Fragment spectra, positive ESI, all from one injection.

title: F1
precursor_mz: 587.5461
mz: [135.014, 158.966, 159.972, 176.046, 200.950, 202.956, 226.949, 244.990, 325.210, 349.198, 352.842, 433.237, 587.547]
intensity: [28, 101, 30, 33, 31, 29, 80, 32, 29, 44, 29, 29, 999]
Likely inorganic or metal-containing ion. This scan alone may not settle the call. Confidence 0.78. Retention time: 10.6 min.

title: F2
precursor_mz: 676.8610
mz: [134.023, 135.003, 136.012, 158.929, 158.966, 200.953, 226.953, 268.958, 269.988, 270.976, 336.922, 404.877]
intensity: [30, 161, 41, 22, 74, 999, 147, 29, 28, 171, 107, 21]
Likely inorganic or metal-containing ion. Confidence 0.80. Retention time: 10.6 min.

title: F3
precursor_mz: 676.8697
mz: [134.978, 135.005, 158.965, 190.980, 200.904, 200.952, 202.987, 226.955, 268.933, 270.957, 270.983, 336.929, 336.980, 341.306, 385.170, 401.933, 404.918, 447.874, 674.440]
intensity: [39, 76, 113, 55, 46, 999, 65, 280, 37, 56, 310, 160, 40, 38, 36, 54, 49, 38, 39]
Likely inorganic or metal-containing ion. Confidence 0.80. Retention time: 10.6 min.

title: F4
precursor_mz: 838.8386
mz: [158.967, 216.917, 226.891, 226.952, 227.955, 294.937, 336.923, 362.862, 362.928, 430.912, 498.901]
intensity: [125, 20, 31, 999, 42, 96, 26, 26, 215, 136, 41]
Likely salt cluster ion: C12H8O20F6Na11+. Confidence 0.89. Retention time: 10.7 min.

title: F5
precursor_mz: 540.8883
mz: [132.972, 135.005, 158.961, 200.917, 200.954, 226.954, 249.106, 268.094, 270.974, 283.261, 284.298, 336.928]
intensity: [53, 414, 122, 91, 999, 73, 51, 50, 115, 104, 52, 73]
Likely inorganic or metal-containing ion. Confidence 0.80. Retention time: 10.7 min.

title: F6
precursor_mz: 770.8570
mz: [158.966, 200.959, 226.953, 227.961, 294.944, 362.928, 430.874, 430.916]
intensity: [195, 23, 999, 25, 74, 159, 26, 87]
Likely salt cluster ion: C11H7O18F6Na10+. Confidence 0.90. Retention time: 10.7 min.

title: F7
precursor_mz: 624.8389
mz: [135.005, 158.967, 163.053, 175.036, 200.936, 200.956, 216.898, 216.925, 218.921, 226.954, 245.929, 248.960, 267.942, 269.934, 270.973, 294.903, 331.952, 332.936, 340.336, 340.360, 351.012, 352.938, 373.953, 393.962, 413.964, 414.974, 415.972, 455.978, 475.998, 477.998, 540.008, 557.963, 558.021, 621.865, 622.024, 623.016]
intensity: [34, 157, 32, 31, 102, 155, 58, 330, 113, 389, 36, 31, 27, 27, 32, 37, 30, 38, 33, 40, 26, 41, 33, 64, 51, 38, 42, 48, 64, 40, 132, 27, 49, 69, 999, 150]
Likely inorganic or metal-containing ion. This scan alone may not settle the call. Confidence 0.71. Retention time: 10.8 min.

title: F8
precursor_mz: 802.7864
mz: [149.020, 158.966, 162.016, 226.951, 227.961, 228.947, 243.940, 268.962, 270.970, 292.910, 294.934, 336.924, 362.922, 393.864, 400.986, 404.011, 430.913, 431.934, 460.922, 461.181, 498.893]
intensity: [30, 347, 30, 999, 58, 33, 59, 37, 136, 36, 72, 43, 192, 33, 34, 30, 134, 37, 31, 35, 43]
Likely salt cluster ion: C9H13O20Cl2Na11K+. Confidence 0.68. Retention time: 10.9 min.

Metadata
Source given for the study: animalia
Acquired on: maXis
Preparation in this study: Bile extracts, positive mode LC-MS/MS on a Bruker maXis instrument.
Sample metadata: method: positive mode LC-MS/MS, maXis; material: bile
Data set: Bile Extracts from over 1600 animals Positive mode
